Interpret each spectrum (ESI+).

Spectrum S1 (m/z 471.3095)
81.0700 21% "C6H9+";
93.0699 17% "C7H9+";
95.0855 31% "C7H11+";
105.0698 24% "C8H9+";
107.0855 29% "C8H11+";
119.0855 46% "C9H11+";
121.1011 25%;
131.0855 22% "C10H11+";
133.1011 40%;
145.1011 40% "C11H13+";
147.1168 25% "C11H15+";
157.1012 30% "C12H13+";
159.1169 45% "C12H15+";
161.1325 100% "C12H17+";
171.1168 23% "C13H15+";
173.1325 40% "C13H17+";
175.1481 18% "C13H19+";
187.1479 22% "C14H19+"
ID: C29H43O5+; most likely C29H42O5 as [M+H]+. No structure assigned. Confidence 0.86. Retention 214 s.

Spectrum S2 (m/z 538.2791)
81.0700 24% "C6H9+";
89.0597 27%;
93.0698 14% "C7H9+";
95.0855 28% "C7H11+";
105.0698 14% "C8H9+";
107.0854 27% "C8H11+";
109.0648 25% "C7H9O+";
109.1012 25% "C8H13+";
119.0852 25% "C9H11+";
121.1014 25%;
133.1012 13%;
145.1011 28% "C11H13+";
148.0039 100%;
159.1169 24% "C12H15+";
177.0547 23% "C10H9O3+";
185.1324 23% "C14H17+";
413.2643 31% "C24H38NaO4+";
484.2460 12%
ID: [M+Na]+ of C26H45NO7S; a weak lead is Taurocholic acid, CC(CCC(=O)NCCS(=O)(=O)O)C1CCC2C3C(O)CC4CC(O)CCC4(C)C3CC(O)C12C or something close to it. This scan alone may not settle the call. Confidence 0.52. Retention 214 s.

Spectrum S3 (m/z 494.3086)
67.0548 27% "C5H7+";
81.0701 38% "C6H9+";
95.0854 32% "C7H11+";
107.0855 32% "C8H11+";
109.1012 34% "C8H13+";
151.1116 28% "C10H15O+";
180.1016 47% "C10H14NO2+";
182.0817 32% "C9H12NO3+";
204.0663 29% "C11H10NO3+";
245.1529 40% "C16H21O2+";
258.1844 27% "C17H24NO+";
277.2155 31% "C18H29O2+";
287.1641 51%;
304.1904 39%;
312.1951 100%;
313.1735 26%;
330.2062 58%;
376.2116 46%
ID: Best ion formula, uncertain: C25H45NNaO7+. This ion alone may not settle the call. Confidence 0.84. Retention 216 s.

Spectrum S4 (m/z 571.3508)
81.0701 14% "C6H9+";
95.0856 11% "C7H11+";
105.0703 11% "C8H9+";
121.1012 11%;
133.1014 13%;
135.1169 14% "C10H15+";
145.1012 14% "C11H13+";
147.1171 17% "C11H15+";
159.1168 37% "C12H15+";
161.1327 14% "C12H17+";
173.1328 11% "C13H17+";
337.2530 21%;
355.2633 100%;
356.2668 26%;
373.2740 51% "C24H37O3+";
374.2765 15%;
391.2853 13% "C24H39O4+";
473.3250 11% "C29H45O5+ (CH6O5 lost)"
ID: C30H51O10+; most likely C30H50O10 as [M+H]+. No structure assigned. This scan alone may not settle the call. Confidence 0.86. Retention 211 s.
Candidates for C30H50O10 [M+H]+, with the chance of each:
CC(CCC(=O)O)C1CCC2C3C(O)CC4CC(OC5OC(CO)C(O)C(O)C5O)CCC4(C)C3CC(O)C12C, p=0.10
CC(CCC(=O)O)C1CCC2C3C(O)C(OC4OC(CO)C(O)C(O)C4O)C4CC(O)CCC4(C)C3CCC12C (in silico), p=0.10
CC(CCC(=O)O)C1CCC2C3C(O)C(O)C4CC(OC5OC(CO)C(O)C(O)C5O)CCC4(C)C3CCC12C, p=0.07
something else, p=0.73

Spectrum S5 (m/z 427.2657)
81.0701 7% "C6H9+";
93.0700 5% "C7H9+";
95.0855 10% "C7H11+";
107.0854 9% "C8H11+";
109.1010 5% "C8H13+";
119.0855 7% "C9H11+";
121.1011 6%;
133.1005 5%;
135.1169 6% "C10H15+";
145.1013 7% "C11H13+";
147.1174 6% "C11H15+";
159.1165 7% "C12H15+";
354.2509 10%;
355.2577 10%;
372.2619 11%;
373.2663 29%;
374.2700 6%;
427.2670 100% "precursor"
ID: Best ion formula, uncertain: C21H40NaO7+. This ion alone may not settle the call. Confidence 0.59. Retention 215 s.

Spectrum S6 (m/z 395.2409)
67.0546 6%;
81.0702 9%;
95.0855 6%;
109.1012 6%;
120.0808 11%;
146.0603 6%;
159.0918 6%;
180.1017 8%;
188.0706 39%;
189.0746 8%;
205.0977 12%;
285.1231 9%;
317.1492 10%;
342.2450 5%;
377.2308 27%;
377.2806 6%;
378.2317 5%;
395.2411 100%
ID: Neutral losses: H2O to 377.2308. Fragments with one fitting formula: 159.0918 C10H11N2+, 120.0808 C8H10N+, 109.1012 C8H13+, 95.0855 C7H11+, 81.0702 C6H9+, 67.0546 C5H7+. Often a marker: 159.0918 (tryptophan immonium), 120.0808 (phenylalanine immonium); isomers are possible. Retention 211 s.

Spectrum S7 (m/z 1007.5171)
335.2370 13%;
353.2477 42%;
354.2511 8%;
371.2582 100% "C24H35O3+";
372.2620 20%;
389.2690 8% "C24H37O4+";
406.2950 5% "C24H40NO4+";
424.3058 79%;
425.3095 18%;
504.2629 13%
ID: Best ion formula, uncertain: C48H83N2O16S2+. Confidence 0.58. Retention 217 s.
Candidates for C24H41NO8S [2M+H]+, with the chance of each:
CC(CCC(=O)O)C1CCC2C3C(O)CC4CC(N)(OS(=O)(=O)O)CCC4(C)C3CC(O)C12C (in silico), p=0.16
something else, p=0.84

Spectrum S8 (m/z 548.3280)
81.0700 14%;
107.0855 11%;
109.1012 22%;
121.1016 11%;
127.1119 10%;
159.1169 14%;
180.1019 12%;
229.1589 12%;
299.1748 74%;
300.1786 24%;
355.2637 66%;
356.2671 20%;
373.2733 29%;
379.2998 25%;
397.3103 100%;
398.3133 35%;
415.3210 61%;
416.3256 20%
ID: Best ion formula, uncertain: C27H50NO8S+. Retention 218 s.

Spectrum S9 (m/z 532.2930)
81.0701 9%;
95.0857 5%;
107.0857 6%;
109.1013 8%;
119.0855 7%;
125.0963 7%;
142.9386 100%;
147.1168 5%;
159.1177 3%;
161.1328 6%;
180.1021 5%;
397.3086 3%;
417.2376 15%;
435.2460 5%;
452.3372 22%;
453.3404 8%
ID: Neutral losses: SO3 to 452.3372. Fragments with one fitting formula: 161.1328 C12H17+, 147.1168 C11H15+, 125.0963 C8H13O+, 119.0855 C9H11+, 109.1013 C8H13+, 107.0857 C8H11+, 95.0857 C7H11+, 81.0701 C6H9+. Retention 218 s.

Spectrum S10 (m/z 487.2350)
95.0855 11% "C7H11+";
119.0856 11% "C9H11+";
145.1012 14% "C11H13+";
147.1166 14% "C11H15+";
159.1169 13% "C12H15+";
197.1321 16% "C15H17+";
199.1481 12% "C15H19+";
213.1638 13% "C16H21+";
243.1378 69% "C16H19O2+";
244.1416 11%;
307.2411 52% "C23H31+";
308.2445 15%;
335.2363 29%;
353.2477 100%;
354.2513 28%;
371.2581 42%;
372.2617 10%;
389.2686 18% "C24H37O4+ (H2O4S lost)"
ID: C24H39O8S+; most likely C24H38O8S as [M+H]+. No structure assigned. Class: Steroids and steroid derivatives. Confidence 0.93. Retention 209 s.

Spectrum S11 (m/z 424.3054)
159.1167 4%;
211.1480 3%;
335.2369 13% "C24H31O+ (H11NO4 lost)";
336.2401 4%;
353.2475 39% "C24H33O2+ (H9NO3 lost)";
354.2510 10%;
371.2581 100% "C24H35O3+ (2 H2O + NH3 lost)";
372.2614 29%;
389.2692 4%;
424.3069 6% "precursor"
ID: [M+NH4]+ of C24H38O5; probably 3-Dehydrocholic acid, CC(CCC(=O)O)C1CCC2C3C(O)CC4CC(=O)CCC4(C)C3CC(O)C12C or a near isomer. Class: Steroids and steroid derivatives. Confidence 0.88. Retention 216 s.
Candidates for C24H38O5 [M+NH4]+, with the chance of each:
3-Dehydrocholic acid, CC(CCC(=O)O)C1CCC2C3C(O)CC4CC(=O)CCC4(C)C3CC(O)C12C, p=0.39
something else, p=0.61

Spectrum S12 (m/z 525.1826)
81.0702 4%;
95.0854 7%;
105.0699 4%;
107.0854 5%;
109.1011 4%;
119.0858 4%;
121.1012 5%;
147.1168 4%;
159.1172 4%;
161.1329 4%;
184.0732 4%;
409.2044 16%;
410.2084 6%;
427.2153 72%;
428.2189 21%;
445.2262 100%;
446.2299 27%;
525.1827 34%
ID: Neutral losses: SO3 to 445.2262. Fragments with one fitting formula: 107.0854 C8H11+, 95.0854 C7H11+. Retention 217 s.

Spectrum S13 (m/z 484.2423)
81.0701 5% "C6H9+";
95.0855 7% "C7H11+";
107.0856 6% "C8H11+";
109.1011 5% "C8H13+";
145.1010 6% "C11H13+";
152.0709 10% "C8H10NO2+";
159.1172 6% "C12H15+";
166.0864 12% "C9H12NO2+";
180.1019 19% "C10H14NO2+";
194.0816 5% "C10H12NO3+";
271.1441 6% "C16H19N2O2+";
303.1701 10% "C17H23N2O3+";
331.1646 25% "C18H23N2O4+";
332.1663 5%;
351.2335 5% "C24H31O2+";
359.1602 100% "C19H23N2O5+";
360.1635 27%;
369.2419 16% "C24H33O3+"
ID: C26H34N3O6+; most likely C26H33N3O6 as [M+H]+. No structure assigned. Confidence 0.90. Retention 213 s.

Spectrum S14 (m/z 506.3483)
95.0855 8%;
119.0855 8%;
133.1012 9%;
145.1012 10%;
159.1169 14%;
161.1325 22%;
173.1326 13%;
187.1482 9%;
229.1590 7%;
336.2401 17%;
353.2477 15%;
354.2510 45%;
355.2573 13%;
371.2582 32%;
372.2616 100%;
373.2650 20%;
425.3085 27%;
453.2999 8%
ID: Composition C29H48NO6+; not identified further. This scan alone may not settle the call. Much of the strong signal is not assigned to this ion. Retention 214 s.

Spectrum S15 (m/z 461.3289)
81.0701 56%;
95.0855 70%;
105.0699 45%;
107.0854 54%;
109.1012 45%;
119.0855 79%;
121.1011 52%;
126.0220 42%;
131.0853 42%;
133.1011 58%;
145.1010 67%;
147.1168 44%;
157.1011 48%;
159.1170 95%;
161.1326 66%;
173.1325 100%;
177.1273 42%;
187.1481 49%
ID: Tentative formulas, best first: C28H46ClN2O+ 0.12. Fragments with one fitting formula: 173.1325 C13H17+, 161.1326 C12H17+, 159.1170 C12H15+, 157.1011 C12H13+, 147.1168 C11H15+, 145.1010 C11H13+, 131.0853 C10H11+, 119.0855 C9H11+, 109.1012 C8H13+, 107.0854 C8H11+, 105.0699 C8H9+, 95.0855 C7H11+, 81.0701 C6H9+. Retention 212 s.

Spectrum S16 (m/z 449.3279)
81.0701 49% "C6H9+";
95.0855 45% "C7H11+";
107.0857 49% "C8H11+";
109.1013 40% "C8H13+";
121.1016 33%;
133.1008 35%;
145.1011 33% "C11H13+";
147.1169 39% "C11H15+";
151.1118 100% "C10H15O+";
156.0768 40%;
159.1170 41% "C12H15+";
193.1221 44% "C12H17O2+";
253.1954 37%;
255.2108 33% "C19H27+";
271.2051 87% "C19H27O+";
293.2100 38% "C18H29O3+";
395.2953 55% "C27H39O2+ (3 H2O lost)";
413.3066 76% "C27H41O3+ (2 H2O lost)"
ID: Composition C27H45O5+; not identified further. Class: Steroids and steroid derivatives. This scan alone may not settle the call. Confidence 0.92. Retention 212 s.

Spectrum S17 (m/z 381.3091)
67.0546 10% "C5H7+";
69.0703 7% "C5H9+";
72.0811 100% "C4H10N+";
81.0701 12% "C6H9+";
89.1074 78% "C4H13N2+";
93.0700 8% "C7H9+";
95.0855 14% "C7H11+";
98.0600 10% "C5H8NO+";
109.1014 9% "C8H13+";
131.0855 9% "C10H11+";
145.1014 7% "C11H13+";
169.1040 8%;
229.1955 11%;
249.1966 8% "C15H25N2O+";
346.2742 17% "C22H36NO2+ (H2O + NH3 lost)";
363.3008 42% "C22H39N2O2+ (H2O lost)";
364.3066 11%;
381.3128 23% "precursor"
ID: C22H41N2O3+; most likely C22H40N2O3 as [M+H]+. No structure assigned. Confidence 0.81. Retention 211 s.
Candidates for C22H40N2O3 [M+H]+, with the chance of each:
CCCCCC(O)C=CC1CCC(=O)C1CCCCC(=O)NCCCCN (in silico), p=0.11
something else, p=0.89

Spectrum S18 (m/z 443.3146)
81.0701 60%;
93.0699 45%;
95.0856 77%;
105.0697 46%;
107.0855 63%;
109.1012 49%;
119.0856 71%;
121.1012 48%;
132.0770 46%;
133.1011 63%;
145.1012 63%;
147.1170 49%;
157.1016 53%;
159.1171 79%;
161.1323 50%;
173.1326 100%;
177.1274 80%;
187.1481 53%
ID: Fragments with one fitting formula: 173.1326 C13H17+, 161.1323 C12H17+, 159.1171 C12H15+, 157.1016 C12H13+, 147.1170 C11H15+, 145.1012 C11H13+, 119.0856 C9H11+, 109.1012 C8H13+, 107.0855 C8H11+, 105.0697 C8H9+, 95.0856 C7H11+, 93.0699 C7H9+, 81.0701 C6H9+. Retention 212 s.

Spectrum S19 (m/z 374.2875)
81.0701 25% "C6H9+";
95.0856 24% "C7H11+";
105.0699 18% "C8H9+";
107.0856 26% "C8H11+";
109.1013 21% "C8H13+";
119.0856 20% "C9H11+";
121.1012 20%;
133.1012 24%;
145.1013 19% "C11H13+";
147.1171 27% "C11H15+";
159.1170 41% "C12H15+";
161.1328 18% "C12H17+";
173.1323 17% "C13H17+";
199.1485 18% "C15H19+";
213.1641 20%;
337.2512 19%;
355.2622 100%;
356.2667 37%
ID: Best ion formula, uncertain: C20H40NO5+. This scan alone may not settle the call. Confidence 0.74. Retention 215 s.

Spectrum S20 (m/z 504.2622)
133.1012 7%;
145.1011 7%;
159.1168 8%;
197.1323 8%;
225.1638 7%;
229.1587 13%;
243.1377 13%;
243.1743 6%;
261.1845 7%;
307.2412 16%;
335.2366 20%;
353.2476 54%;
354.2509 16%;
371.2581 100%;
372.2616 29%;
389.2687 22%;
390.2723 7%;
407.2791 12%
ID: C24H42NO8S+; most likely C24H38O8S as [M+NH4]+. No structure assigned. Retention 208 s.

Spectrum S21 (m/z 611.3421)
124.0757 9% "C7H10NO+";
180.1019 100% "C10H14NO2+";
181.1053 19%;
303.1696 34% "C17H23N2O3+";
304.1729 13%
ID: Best ion formula, uncertain: C33H47N4O7+. Class: Tetrapyrroles and derivatives. Confidence 0.88. Retention 213 s.

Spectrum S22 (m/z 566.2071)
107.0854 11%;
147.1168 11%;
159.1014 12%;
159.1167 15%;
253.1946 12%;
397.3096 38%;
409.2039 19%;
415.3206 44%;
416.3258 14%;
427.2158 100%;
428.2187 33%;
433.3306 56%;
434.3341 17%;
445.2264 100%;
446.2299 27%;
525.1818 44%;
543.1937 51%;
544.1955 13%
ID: Fragments with one fitting formula: 159.1167 C12H15+, 147.1168 C11H15+, 107.0854 C8H11+. Retention 210 s.

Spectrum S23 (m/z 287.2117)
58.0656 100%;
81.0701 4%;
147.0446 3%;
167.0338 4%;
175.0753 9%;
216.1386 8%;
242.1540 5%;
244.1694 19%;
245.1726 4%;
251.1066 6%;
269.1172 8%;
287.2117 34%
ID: Tentative formulas, best first: C18H27N2O+ 0.25. Fragments with one fitting formula: 58.0656 C3H8N+. Retention 209 s.

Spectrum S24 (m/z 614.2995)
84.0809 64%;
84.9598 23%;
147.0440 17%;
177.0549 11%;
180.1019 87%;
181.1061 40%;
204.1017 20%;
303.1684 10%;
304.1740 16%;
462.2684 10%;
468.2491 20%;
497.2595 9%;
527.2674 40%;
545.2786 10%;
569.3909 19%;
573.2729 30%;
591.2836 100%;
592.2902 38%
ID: Fragments with one fitting formula: 84.0809 C5H10N+. Often a marker: 84.0809 (lysine or pipecolate immonium); isomers are possible. Retention 214 s.

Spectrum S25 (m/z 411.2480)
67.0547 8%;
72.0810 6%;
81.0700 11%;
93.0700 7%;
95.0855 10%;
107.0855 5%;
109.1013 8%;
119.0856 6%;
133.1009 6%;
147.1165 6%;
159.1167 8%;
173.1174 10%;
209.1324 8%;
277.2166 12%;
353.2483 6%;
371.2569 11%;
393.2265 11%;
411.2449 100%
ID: Fragments with one fitting formula: 173.1174 C9H17O3+, 159.1167 C12H15+, 147.1165 C11H15+, 119.0856 C9H11+, 109.1013 C8H13+, 107.0855 C8H11+, 95.0855 C7H11+, 93.0700 C7H9+, 81.0700 C6H9+, 72.0810 C4H10N+, 67.0547 C5H7+. Retention 210 s.

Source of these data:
Source: Mus musculus
MS platform: Q Exactive
Study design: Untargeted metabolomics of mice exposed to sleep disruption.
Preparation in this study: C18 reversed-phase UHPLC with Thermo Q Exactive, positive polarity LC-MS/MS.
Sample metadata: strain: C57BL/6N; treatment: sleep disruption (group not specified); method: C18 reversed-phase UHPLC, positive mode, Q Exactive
Title: ONR MouseStudy
